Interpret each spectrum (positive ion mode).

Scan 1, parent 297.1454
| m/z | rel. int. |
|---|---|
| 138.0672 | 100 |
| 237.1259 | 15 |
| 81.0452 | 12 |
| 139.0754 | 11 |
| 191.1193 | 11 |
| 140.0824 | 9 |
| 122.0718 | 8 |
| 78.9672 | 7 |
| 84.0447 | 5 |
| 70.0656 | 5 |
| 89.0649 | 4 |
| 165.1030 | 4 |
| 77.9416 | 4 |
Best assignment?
Small ions: 84.0447 C4H6NO+, 81.0452 C4H5N2+. Eluted at 2.2 min.

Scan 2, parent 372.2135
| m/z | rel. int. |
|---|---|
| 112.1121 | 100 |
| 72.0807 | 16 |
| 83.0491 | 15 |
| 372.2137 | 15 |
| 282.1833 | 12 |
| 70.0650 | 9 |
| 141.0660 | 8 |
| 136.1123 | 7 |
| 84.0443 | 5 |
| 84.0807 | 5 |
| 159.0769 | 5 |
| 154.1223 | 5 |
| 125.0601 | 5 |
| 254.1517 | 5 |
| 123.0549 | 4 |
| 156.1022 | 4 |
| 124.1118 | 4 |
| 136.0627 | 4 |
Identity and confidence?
Best ion formula, uncertain: C17H30N3O6+. Another ion of the same compound would help confirm this. Estimated probability 0.69. Eluted at 2.3 min.
Annotated peaks: 372.2137: C17H30N3O6+ precursor | 282.1833: C16H26O4+• | 159.0769: C6H11N2O3+ | 154.1223: C9H16NO+ | 141.0660: C6H9N2O2+ | 136.1123: C9H14N+ | 125.0601: C7H9O2+ | 123.0549: C6H7N2O+ | 112.1121: C7H14N+ | 84.0807: C5H10N+ | 84.0443: C4H6NO+ | 83.0491: C5H7O+ | 72.0807: C4H10N+ | 70.0650: C4H8N+

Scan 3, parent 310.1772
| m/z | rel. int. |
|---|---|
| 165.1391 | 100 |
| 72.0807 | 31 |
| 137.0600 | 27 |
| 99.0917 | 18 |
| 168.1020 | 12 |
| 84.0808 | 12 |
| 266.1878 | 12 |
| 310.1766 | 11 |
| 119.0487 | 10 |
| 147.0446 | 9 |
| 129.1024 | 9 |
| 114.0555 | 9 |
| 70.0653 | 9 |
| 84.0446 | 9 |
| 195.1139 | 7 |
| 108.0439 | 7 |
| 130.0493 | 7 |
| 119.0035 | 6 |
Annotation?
Best ion formula, uncertain: C15H24N3O4+. This spectrum alone may not be enough to confirm it. Estimated probability 0.65. Eluted at 2.1 min.
Annotated peaks: 310.1766: C15H24N3O4+ precursor | 168.1020: C9H14NO2+ | 165.1391: C10H17N2+ | 147.0446: C9H7O2+ | 137.0600: C8H9O2+ | 130.0493: C5H8NO3+ | 129.1024: C6H13N2O+ | 119.0487: C8H7O+ | 114.0555: C5H8NO2+ | 108.0439: C6H6NO+ | 99.0917: C5H11N2+ | 84.0808: C5H10N+ | 84.0446: C4H6NO+ | 72.0807: C4H10N+ | 70.0653: C4H8N+
Candidates for C15H23N3O4 [M+H]+, with the chance of each: Pro-Pro-Pro, O=C(O)C1CCCN1C(=O)C1CCCN1C(=O)C1CCCN1, p=35% | other, p=65%

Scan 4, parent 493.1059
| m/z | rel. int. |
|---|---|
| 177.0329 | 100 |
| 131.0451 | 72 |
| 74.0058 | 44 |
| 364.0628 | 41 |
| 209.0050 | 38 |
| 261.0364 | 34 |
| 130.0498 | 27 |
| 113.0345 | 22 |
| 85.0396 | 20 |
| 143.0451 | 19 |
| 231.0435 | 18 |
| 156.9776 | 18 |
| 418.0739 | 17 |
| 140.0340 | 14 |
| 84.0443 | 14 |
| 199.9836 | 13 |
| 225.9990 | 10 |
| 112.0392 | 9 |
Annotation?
Mass differences fit C2H5NO2 to 418.0739, C5H7NO3 to 364.0628. Small ions: 143.0451 C5H7N2O3+, 140.0340 C6H6NO3+, 130.0498 C5H8NO3+, 113.0345 C4H5N2O2+, 112.0392 C5H6NO2+, 85.0396 C3H5N2O+, 84.0443 C4H6NO+. Tentative formulas, best first: C17H25N4O9S2+ 0.17. Eluted at 2.3 min.

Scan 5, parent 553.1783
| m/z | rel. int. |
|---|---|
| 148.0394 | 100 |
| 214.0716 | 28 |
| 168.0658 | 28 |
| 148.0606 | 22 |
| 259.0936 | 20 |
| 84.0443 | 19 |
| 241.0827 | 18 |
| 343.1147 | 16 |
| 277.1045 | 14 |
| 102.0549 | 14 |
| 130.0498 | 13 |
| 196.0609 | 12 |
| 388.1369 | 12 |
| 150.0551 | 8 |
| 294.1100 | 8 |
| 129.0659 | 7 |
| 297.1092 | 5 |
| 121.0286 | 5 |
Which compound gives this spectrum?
Small ions: 168.0658 C8H10NO3+, 130.0498 C5H8NO3+, 129.0659 C5H9N2O2+, 102.0549 C4H8NO2+, 84.0443 C4H6NO+. Tentative formulas, best first: C23H29N4O12+ 0.21. Eluted at 2.2 min.

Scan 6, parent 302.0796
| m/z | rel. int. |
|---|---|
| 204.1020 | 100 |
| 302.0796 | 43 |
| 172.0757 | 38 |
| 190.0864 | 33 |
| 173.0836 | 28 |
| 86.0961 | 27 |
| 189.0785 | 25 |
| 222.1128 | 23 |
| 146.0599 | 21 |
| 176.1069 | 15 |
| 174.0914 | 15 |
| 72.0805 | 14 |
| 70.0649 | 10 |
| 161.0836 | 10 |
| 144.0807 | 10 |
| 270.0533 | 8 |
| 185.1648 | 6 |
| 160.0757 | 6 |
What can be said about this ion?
Mass differences fit HPO3 to 222.1128, H3PO4 to 204.1020. Tentative formulas, best first: C12H17NO6P+ 0.61; C13H17ClNO5+ 0.11. The first would be C12H16NO6P as [M+H]+. Under C12H17NO6P+: fragment formulas: 270.0533 C11H13NO5P+, 222.1128 C12H16NO3+, 204.1020 C12H14NO2+, 190.0864 C11H12NO2+, 176.1069 C11H14NO+, 174.0914 C11H12NO+, 172.0757 C11H10NO+, 160.0757 C10H10NO+, 146.0599 C9H8NO+, 144.0807 C10H10N+, 86.0961 C5H12N+, 72.0805 C4H10N+, 70.0649 C4H8N+. Eluted at 2.2 min.

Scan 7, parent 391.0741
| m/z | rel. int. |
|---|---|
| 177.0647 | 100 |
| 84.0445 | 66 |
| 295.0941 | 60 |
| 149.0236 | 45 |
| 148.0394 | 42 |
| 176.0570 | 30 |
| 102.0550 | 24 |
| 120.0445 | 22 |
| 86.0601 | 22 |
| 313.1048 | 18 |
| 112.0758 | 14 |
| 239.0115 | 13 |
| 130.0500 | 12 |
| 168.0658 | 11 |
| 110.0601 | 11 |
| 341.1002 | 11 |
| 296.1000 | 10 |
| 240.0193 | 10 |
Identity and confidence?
Small ions: 168.0658 C8H10NO3+, 130.0500 C5H8NO3+, 112.0758 C6H10NO+, 110.0601 C6H8NO+, 102.0550 C4H8NO2+, 86.0601 C4H8NO+, 84.0445 C4H6NO+. Eluted at 2.2 min.

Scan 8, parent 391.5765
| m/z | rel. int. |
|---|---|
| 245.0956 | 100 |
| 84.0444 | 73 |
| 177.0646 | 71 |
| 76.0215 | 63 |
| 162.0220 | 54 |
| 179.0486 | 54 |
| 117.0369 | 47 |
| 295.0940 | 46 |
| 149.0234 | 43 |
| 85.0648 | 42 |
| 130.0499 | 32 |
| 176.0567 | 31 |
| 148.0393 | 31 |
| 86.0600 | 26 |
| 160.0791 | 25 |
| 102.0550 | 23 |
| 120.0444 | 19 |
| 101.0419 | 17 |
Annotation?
Small ions: 130.0499 C5H8NO3+, 102.0550 C4H8NO2+, 86.0600 C4H8NO+, 85.0648 C5H9O+, 84.0444 C4H6NO+. Eluted at 2.2 min.

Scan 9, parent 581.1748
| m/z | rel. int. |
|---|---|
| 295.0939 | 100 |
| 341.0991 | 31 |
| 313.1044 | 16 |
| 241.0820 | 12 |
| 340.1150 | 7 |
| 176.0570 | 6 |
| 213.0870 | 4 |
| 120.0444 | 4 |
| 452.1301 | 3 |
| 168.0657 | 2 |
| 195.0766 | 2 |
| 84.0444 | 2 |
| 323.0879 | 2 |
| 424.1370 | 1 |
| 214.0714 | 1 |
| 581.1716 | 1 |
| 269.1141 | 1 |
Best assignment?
Tentative formulas, best first: C27H30N2NaO11+ 0.18. Eluted at 2.2 min.

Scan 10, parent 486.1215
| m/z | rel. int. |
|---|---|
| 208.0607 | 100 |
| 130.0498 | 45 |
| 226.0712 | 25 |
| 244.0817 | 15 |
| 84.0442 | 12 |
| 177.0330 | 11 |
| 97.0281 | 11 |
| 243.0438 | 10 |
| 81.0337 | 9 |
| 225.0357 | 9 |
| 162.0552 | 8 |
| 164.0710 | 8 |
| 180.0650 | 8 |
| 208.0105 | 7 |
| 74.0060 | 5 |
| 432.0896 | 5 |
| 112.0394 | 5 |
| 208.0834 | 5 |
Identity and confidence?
Small ions: 130.0498 C5H8NO3+, 112.0394 C5H6NO2+, 84.0442 C4H6NO+, 81.0337 C5H5O+. Tentative formulas, best first: C15H24N3O15+ 0.18; C16H28N3O10S2+ 0.14. Eluted at 2.2 min.

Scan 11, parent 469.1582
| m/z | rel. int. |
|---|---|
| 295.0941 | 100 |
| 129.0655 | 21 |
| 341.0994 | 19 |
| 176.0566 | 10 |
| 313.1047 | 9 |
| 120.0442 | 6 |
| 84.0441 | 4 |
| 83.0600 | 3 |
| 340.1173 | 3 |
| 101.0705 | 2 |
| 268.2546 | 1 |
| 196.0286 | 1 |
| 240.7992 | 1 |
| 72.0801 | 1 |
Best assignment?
Small ions: 129.0655 C5H9N2O2+. Tentative formulas, best first: C20H21N8O6+ 0.13. Eluted at 2.2 min.

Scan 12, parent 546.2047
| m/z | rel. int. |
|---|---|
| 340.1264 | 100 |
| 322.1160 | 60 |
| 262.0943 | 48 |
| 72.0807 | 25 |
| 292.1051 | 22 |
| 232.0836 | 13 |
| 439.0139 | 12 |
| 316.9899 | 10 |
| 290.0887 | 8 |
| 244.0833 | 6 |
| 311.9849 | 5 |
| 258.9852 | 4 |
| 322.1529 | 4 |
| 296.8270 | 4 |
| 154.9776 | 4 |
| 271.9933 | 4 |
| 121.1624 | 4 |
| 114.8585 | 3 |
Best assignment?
Small ions: 72.0807 C4H10N+. Eluted at 2.3 min.

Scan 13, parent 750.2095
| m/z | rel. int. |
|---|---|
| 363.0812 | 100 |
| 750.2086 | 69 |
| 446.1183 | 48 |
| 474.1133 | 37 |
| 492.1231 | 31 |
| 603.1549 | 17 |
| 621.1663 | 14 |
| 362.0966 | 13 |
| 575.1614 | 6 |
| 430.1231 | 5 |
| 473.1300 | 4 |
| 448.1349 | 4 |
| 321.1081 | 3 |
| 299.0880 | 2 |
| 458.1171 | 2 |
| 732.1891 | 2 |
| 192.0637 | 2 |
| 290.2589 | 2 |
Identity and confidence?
C30H33N9NaO13+; most likely C30H33N9O13 as [M+Na]+. No structure assigned. Class: Carboxylic acids and derivatives. Another ion of the same compound would help confirm this. Estimated probability 0.77. Eluted at 2.2 min.
Annotated peaks: 750.2086: C30H33N9NaO13+ precursor | 621.1663: C25H26N8NaO10+

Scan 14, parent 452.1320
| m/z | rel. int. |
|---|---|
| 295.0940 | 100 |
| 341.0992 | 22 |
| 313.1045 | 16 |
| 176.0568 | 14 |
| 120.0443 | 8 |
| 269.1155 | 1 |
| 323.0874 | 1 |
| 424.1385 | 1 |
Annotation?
Tentative formulas, best first: C20H26N3O5S2+ 0.44. Eluted at 2.2 min.

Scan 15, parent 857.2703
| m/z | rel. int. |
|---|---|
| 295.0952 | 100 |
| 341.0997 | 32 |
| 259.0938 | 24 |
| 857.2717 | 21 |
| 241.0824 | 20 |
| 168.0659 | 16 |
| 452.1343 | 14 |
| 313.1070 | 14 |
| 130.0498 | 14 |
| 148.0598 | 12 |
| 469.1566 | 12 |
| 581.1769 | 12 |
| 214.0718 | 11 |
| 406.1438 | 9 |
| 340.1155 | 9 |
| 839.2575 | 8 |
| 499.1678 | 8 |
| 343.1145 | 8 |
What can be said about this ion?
Small ions: 168.0659 C8H10NO3+, 130.0498 C5H8NO3+. Eluted at 2.2 min.

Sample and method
Species: Burkholderia
Acquired on: Orbitrap ID-X
Preparation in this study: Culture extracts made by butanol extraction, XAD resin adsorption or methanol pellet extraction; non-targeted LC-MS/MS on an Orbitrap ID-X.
Method: Orbitrap ID-X LC-MS/MS
Extract: methanol pellet extraction
Medium: M20
Dataset: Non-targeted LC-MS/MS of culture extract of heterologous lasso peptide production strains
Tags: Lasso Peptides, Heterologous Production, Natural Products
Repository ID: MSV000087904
